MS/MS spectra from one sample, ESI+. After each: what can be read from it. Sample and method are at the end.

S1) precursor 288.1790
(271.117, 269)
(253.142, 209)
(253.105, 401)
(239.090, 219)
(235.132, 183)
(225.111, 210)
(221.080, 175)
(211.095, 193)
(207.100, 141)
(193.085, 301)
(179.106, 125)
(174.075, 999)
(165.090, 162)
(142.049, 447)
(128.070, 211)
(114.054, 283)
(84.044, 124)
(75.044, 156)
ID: Ion formula probably C14H26NO5+. Confidence 0.82. Retention time: 4.7 min.
Fragment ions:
  m/z 253.142 C14H21O4+
  m/z 235.132 C14H19O3+
  m/z 225.111 C12H17O4+
  m/z 211.095 C11H15O4+
  m/z 207.100 C12H15O3+
  m/z 193.085 C11H13O3+
  m/z 179.106 C11H15O2+
  m/z 174.075 C7H12NO4+
  m/z 75.044 C3H7O2+

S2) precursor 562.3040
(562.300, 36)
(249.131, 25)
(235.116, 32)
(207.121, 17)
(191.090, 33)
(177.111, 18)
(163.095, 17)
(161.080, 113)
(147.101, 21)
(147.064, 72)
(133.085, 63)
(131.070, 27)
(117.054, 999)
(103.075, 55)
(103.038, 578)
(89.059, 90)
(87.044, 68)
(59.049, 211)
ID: Tentatively COC(=O)COCCOCCOCCOCCOCCOCCOCCOCCOCCOCC(=O)O (C23H44O14, [M+NH4]+). Likely class: Carboxylic acids and derivatives. Confidence 0.63. Retention time: 4.7 min.
Ranked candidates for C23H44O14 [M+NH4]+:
  COC(=O)COCCOCCOCCOCCOCCOCCOCCOCCOCCOCC(=O)O 0.63
  none of these 0.37
Fragment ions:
  m/z 562.300 precursor
  m/z 161.080 C7H13O4+
  m/z 147.064 C6H11O4+
  m/z 133.085 C6H13O3+
  m/z 117.054 C5H9O3+
  m/z 103.075 C5H11O2+
  m/z 103.038 C4H7O3+
  m/z 89.059 C4H9O2+
  m/z 87.044 C4H7O2+
  m/z 59.049 C3H7O+

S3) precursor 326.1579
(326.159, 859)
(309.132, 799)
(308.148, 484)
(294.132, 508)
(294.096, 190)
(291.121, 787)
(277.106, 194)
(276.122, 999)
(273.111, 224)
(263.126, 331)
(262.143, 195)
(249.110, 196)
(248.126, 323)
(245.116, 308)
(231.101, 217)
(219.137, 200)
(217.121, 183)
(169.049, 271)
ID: Composition C16H24NO6+; not identified further. A better scan would help confirm this. Confidence 0.94. Retention time: 4.7 min.
Fragment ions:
  m/z 326.159 precursor
  m/z 309.132 C16H21O6+
  m/z 308.148 C16H22NO5+
  m/z 294.132 C15H20NO5+
  m/z 291.121 C16H19O5+
  m/z 277.106 C15H17O5+
  m/z 276.122 C15H18NO4+
  m/z 273.111 C16H17O4+
  m/z 263.126 C15H19O4+
  m/z 262.143 C15H20NO3+
  m/z 249.110 C14H17O4+
  m/z 248.126 C14H18NO3+
  m/z 245.116 C15H17O3+
  m/z 231.101 C14H15O3+
  m/z 219.137 C14H19O2+
  m/z 217.121 C14H17O2+
  m/z 169.049 C8H9O4+

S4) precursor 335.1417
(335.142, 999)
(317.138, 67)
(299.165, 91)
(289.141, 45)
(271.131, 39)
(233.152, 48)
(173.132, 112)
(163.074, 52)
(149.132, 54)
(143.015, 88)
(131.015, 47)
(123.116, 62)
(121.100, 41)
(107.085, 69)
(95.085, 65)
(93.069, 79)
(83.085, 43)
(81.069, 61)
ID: Mass differences fit HCl to 299.165. Small ions: 173.132 C13H17+, 149.132 C11H17+, 123.116 C9H15+, 121.100 C9H13+, 107.085 C8H11+, 95.085 C7H11+, 93.069 C7H9+, 83.085 C6H11+, 81.069 C6H9+. No formula scored well. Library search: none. Retention time: 4.8 min.

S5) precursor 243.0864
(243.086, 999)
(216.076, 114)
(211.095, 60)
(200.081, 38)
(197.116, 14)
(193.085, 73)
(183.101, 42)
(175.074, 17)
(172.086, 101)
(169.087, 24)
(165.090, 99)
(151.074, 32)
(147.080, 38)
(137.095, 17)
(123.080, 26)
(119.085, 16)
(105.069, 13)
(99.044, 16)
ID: [M+H]+ of C12H10N4O2; probably lumichrome, Cc1cc2nc3[nH]c(=O)[nH]c(=O)c3nc2cc1C or a near isomer. Retention time: 4.8 min.

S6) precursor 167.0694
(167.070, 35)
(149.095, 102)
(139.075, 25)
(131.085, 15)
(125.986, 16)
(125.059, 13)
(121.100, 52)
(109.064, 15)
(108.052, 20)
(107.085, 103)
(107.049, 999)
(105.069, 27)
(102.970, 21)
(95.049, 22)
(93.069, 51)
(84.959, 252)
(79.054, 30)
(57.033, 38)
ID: [M+H]+ of C9H10O3; a weak lead is methyl 4-hydroxyphenylacetate, COC(=O)Cc1ccc(O)cc1 or something close to it. Confidence 0.57. Retention time: 4.8 min.
Ranked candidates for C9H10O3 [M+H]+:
  methyl 4-hydroxyphenylacetate, COC(=O)Cc1ccc(O)cc1 0.12
  3-(4-hydroxyphenyl)propionic acid, O=C(O)CCc1ccc(O)cc1 0.05
  none of these 0.83
Fragment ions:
  m/z 167.070 precursor
  m/z 107.049 C7H7O+
  m/z 93.069 C7H9+

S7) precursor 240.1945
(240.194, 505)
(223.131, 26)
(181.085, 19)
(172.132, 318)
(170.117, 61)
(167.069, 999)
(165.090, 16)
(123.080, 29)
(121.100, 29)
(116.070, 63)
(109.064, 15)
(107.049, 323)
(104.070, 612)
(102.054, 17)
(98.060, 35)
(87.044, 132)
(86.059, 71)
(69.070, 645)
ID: Likely formula C14H25NO2 ([M+H]+, ion C14H26NO2+). Confidence 0.72. Retention time: 4.8 min.
Ranked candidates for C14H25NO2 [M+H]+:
  CC(C)=CCN(CC=C(C)C)CCCC(=O)O (in silico) 0.17
  none of these 0.83
Fragment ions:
  m/z 240.194 precursor
  m/z 172.132 C9H18NO2+
  m/z 170.117 C9H16NO2+
  m/z 116.070 C5H10NO2+
  m/z 107.049 C7H7O+
  m/z 104.070 C4H10NO2+
  m/z 87.044 C4H7O2+
  m/z 86.059 C4H8NO+
  m/z 69.070 C5H9+

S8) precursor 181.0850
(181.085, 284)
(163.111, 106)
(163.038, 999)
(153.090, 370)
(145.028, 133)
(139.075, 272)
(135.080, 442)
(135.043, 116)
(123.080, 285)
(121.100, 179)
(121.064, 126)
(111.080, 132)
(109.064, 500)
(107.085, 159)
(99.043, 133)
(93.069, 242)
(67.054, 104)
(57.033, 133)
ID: Composition C10H13O3+; not identified further. Confidence 1.00. Retention time: 4.8 min.
Fragment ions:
  m/z 181.085 precursor
  m/z 153.090 C9H13O2+
  m/z 139.075 C8H11O2+
  m/z 135.080 C9H11O+
  m/z 135.043 C8H7O2+
  m/z 123.080 C8H11O+
  m/z 121.064 C8H9O+
  m/z 111.080 C7H11O+
  m/z 109.064 C7H9O+
  m/z 107.085 C8H11+
  m/z 99.043 C5H7O2+
  m/z 93.069 C7H9+
  m/z 67.054 C5H7+
  m/z 57.033 C3H5O+

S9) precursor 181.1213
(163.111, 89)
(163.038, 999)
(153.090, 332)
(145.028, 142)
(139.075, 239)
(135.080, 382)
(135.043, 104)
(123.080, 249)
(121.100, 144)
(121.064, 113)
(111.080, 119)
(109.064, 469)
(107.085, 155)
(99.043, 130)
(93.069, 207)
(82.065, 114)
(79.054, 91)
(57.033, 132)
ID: Composition C11H17O2+; not identified further. Confidence 1.00. Retention time: 4.8 min.
Fragment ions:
  m/z 163.111 C11H15O+
  m/z 153.090 C9H13O2+
  m/z 139.075 C8H11O2+
  m/z 135.080 C9H11O+
  m/z 123.080 C8H11O+
  m/z 121.100 C9H13+
  m/z 121.064 C8H9O+
  m/z 111.080 C7H11O+
  m/z 109.064 C7H9O+
  m/z 107.085 C8H11+
  m/z 99.043 C5H7O2+
  m/z 93.069 C7H9+
  m/z 79.054 C6H7+
  m/z 57.033 C3H5O+

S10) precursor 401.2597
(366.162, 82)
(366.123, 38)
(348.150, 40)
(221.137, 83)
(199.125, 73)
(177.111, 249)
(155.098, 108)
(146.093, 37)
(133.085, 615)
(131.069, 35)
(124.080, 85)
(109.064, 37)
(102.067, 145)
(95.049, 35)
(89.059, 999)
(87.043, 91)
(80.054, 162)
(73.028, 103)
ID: Small ions: 133.085 C6H13O3+, 89.059 C4H9O2+, 87.043 C4H7O2+, 73.028 C3H5O2+. No formula scored well. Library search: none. Retention time: 4.8 min.

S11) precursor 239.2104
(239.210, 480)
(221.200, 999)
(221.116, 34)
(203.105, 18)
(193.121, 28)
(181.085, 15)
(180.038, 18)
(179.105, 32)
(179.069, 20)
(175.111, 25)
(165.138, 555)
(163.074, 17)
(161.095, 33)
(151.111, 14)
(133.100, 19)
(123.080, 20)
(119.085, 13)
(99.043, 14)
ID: Likely formula C14H26N2O ([M+H]+, ion C14H27N2O+). Confidence 0.84. Retention time: 4.8 min.
Fragment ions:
  m/z 239.210 precursor
  m/z 221.200 C14H25N2+
  m/z 165.138 C10H17N2+

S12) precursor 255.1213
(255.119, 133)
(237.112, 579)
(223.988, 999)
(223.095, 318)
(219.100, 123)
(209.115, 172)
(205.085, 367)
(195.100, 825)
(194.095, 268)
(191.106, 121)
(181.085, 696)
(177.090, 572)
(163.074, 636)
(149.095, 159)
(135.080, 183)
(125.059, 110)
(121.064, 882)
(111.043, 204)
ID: Likely formula C13H18O5 ([M+H]+, ion C13H19O5+). Confidence 0.85. Retention time: 4.9 min.
Fragment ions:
  m/z 255.119 precursor
  m/z 237.112 C13H17O4+
  m/z 223.095 C12H15O4+
  m/z 219.100 C13H15O3+
  m/z 209.115 C12H17O3+
  m/z 205.085 C12H13O3+
  m/z 195.100 C11H15O3+
  m/z 191.106 C12H15O2+
  m/z 181.085 C10H13O3+
  m/z 177.090 C11H13O2+
  m/z 163.074 C10H11O2+
  m/z 149.095 C10H13O+
  m/z 135.080 C9H11O+
  m/z 125.059 C7H9O2+
  m/z 121.064 C8H9O+
  m/z 111.043 C6H7O2+

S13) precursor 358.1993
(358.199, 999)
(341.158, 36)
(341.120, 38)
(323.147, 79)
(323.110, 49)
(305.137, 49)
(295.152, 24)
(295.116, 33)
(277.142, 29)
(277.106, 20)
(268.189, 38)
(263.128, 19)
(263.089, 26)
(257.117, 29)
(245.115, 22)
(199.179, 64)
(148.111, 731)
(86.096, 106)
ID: Ion formula probably C21H28NO4+. A better scan would help confirm this. Confidence 0.86. Retention time: 4.9 min.
Fragment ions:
  m/z 358.199 precursor
  m/z 277.142 C16H21O4+
  m/z 148.111 C10H14N+
  m/z 86.096 C5H12N+

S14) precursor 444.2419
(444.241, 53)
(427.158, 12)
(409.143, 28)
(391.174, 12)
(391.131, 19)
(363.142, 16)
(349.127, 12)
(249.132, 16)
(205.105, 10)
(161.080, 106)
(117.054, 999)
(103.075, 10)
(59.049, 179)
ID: Likely formula C18H34O11 ([M+NH4]+, ion C18H38NO11+). A better scan would help confirm this. Confidence 0.91. Retention time: 4.9 min.
Ranked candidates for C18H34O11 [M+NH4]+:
  COC(=O)COCCOCCOCCOCCOCCOCCOCC(=O)OC 0.42
  O=C(O)CCOCCOCCOCCOCCOCCOCCOCCC(=O)O 0.04
  none of these 0.54
Fragment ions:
  m/z 444.241 precursor
  m/z 161.080 C7H13O4+
  m/z 117.054 C5H9O3+
  m/z 59.049 C3H7O+

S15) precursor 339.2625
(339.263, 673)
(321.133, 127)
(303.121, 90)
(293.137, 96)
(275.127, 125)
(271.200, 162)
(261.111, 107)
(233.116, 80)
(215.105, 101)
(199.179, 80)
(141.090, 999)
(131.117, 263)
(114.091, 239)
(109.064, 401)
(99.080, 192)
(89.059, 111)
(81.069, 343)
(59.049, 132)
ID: Ion formula probably C19H35N2O3+. Confidence 0.72. Retention time: 4.9 min.
Fragment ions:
  m/z 339.263 precursor
  m/z 271.200 C14H27N2O3+
  m/z 199.179 C11H23N2O+
  m/z 141.090 C8H13O2+
  m/z 131.117 C6H15N2O+
  m/z 114.091 C6H12NO+
  m/z 109.064 C7H9O+
  m/z 99.080 C6H11O+
  m/z 81.069 C6H9+
  m/z 59.049 C3H7O+

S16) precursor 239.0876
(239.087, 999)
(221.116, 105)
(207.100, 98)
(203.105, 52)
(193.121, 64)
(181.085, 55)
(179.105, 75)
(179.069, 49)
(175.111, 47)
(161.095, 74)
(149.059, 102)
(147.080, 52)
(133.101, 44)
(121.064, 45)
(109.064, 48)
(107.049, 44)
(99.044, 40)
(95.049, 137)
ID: Ion formula probably C10H16NaO5+. Confidence 0.67. Retention time: 4.9 min.
Fragment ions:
  m/z 239.087 precursor
  m/z 181.085 C10H13O3+
  m/z 179.069 C10H11O3+
  m/z 149.059 C9H9O2+
  m/z 147.080 C10H11O+
  m/z 121.064 C8H9O+
  m/z 109.064 C7H9O+
  m/z 107.049 C7H7O+
  m/z 99.044 C5H7O2+
  m/z 95.049 C6H7O+

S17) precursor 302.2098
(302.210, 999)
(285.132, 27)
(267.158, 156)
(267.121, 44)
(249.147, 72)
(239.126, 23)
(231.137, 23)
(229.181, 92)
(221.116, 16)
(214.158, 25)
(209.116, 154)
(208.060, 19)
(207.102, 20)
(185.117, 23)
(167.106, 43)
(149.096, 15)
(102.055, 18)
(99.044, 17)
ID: Ion formula probably C19H28NO2+. A better scan would help confirm this. Retention time: 5.0 min.

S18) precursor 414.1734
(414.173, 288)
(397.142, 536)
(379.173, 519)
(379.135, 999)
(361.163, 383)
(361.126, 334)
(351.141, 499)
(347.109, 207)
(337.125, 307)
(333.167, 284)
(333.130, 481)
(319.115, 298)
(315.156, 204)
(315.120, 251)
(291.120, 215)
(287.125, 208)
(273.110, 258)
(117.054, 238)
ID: Likely formula C19H24O9 ([M+NH4]+, ion C19H28NO9+). Retention time: 5.0 min.

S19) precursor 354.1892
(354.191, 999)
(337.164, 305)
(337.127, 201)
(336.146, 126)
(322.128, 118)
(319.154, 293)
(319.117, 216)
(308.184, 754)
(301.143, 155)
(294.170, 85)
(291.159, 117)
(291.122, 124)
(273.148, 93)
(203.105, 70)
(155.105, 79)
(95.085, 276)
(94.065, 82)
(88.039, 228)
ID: Likely formula C18H27NO6 ([M+H]+, ion C18H28NO6+). Retention time: 5.0 min.

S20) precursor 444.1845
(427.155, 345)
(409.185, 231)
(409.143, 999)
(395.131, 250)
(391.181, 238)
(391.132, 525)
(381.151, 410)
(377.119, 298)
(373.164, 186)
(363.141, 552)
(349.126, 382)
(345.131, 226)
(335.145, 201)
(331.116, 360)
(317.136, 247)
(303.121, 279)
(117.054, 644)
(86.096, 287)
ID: Composition C20H30NO10+; not identified further. Confidence 1.00. Retention time: 5.0 min.
Fragment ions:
  m/z 395.131 C19H23O9+
  m/z 391.181 C17H29NO9+•
  m/z 363.141 C19H23O7+
  m/z 349.126 C18H21O7+
  m/z 345.131 C19H21O6+
  m/z 331.116 C18H19O6+
  m/z 317.136 C18H21O5+
  m/z 303.121 C17H19O5+
  m/z 117.054 C5H9O3+

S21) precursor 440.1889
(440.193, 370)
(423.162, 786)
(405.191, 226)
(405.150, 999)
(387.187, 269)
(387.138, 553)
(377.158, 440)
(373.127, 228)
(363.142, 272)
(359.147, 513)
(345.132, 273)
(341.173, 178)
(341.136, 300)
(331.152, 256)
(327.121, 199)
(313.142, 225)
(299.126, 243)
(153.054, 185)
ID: Composition C21H30NO9+; not identified further. Confidence 0.99. Retention time: 5.0 min.
Fragment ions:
  m/z 440.193 precursor
  m/z 423.162 C21H27O9+
  m/z 387.187 C18H29NO8+•
  m/z 377.158 C20H25O7+
  m/z 373.127 C20H21O7+
  m/z 363.142 C19H23O7+
  m/z 359.147 C20H23O6+
  m/z 345.132 C19H21O6+
  m/z 341.136 C20H21O5+
  m/z 331.152 C19H23O5+
  m/z 327.121 C19H19O5+
  m/z 313.142 C19H21O4+
  m/z 299.126 C18H19O4+
  m/z 153.054 C8H9O3+

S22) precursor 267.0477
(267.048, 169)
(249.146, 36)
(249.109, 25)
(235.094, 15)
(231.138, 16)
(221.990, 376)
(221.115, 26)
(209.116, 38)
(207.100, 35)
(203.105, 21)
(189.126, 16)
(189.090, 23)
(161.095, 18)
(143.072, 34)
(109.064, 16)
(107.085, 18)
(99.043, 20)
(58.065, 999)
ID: [M+H]+ of C12H15BrN2; a weak lead is 5-Bromo-DMT, CN(C)CCc1c[nH]c2ccc(Br)cc12 or something close to it. Confidence 0.51. Retention time: 5.0 min.
Ranked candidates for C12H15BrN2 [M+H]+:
  5-Bromo-DMT, CN(C)CCc1c[nH]c2ccc(Br)cc12 0.31
  2-(6-bromo-1H-indol-3-yl)-N,N-dimethylethanamine, CN(C)CCc1c[nH]c2cc(Br)ccc12 0.05
  none of these 0.64
Fragment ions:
  m/z 267.048 precursor
  m/z 221.990 C10H9BrN+
  m/z 58.065 C3H8N+

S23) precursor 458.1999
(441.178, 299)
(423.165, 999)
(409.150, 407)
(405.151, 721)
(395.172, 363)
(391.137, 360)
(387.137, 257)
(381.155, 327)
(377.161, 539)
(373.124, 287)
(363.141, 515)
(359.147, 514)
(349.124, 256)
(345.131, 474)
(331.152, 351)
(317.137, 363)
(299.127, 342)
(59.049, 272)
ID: Likely formula C21H28O10 ([M+NH4]+, ion C21H32NO10+). Retention time: 5.0 min.

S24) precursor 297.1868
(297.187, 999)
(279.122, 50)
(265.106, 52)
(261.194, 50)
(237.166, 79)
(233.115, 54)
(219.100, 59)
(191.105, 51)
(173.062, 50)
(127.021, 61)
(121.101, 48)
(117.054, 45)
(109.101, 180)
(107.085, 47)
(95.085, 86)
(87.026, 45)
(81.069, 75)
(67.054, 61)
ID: Mass differences fit C2H4O2 to 237.166. Small ions: 121.101 C9H13+, 109.101 C8H13+, 107.085 C8H11+, 95.085 C7H11+, 81.069 C6H9+, 67.054 C5H7+. Tentative formulas, best first: C17H29O2S+ (score 0.23, explains 68%). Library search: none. Retention time: 5.0 min.

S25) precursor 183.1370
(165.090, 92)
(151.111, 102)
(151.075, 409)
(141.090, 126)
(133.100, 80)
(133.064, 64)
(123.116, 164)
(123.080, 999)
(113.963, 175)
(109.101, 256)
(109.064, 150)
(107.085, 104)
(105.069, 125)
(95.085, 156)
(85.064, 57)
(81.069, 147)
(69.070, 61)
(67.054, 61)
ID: Likely formula C11H18O2 ([M+H]+, ion C11H19O2+). Confidence 0.78. Retention time: 5.0 min.
Fragment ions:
  m/z 151.111 C10H15O+
  m/z 141.090 C8H13O2+
  m/z 133.100 C10H13+
  m/z 123.116 C9H15+
  m/z 123.080 C8H11O+
  m/z 109.101 C8H13+
  m/z 109.064 C7H9O+
  m/z 107.085 C8H11+
  m/z 105.069 C8H9+
  m/z 95.085 C7H11+
  m/z 85.064 C5H9O+
  m/z 81.069 C6H9+
  m/z 69.070 C5H9+
  m/z 67.054 C5H7+

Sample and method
Source given for the study: environmental samples
Method: laboratory 30
Material: algae extract 45% in marine DOM
Extract: PPL solid-phase extraction
Dataset: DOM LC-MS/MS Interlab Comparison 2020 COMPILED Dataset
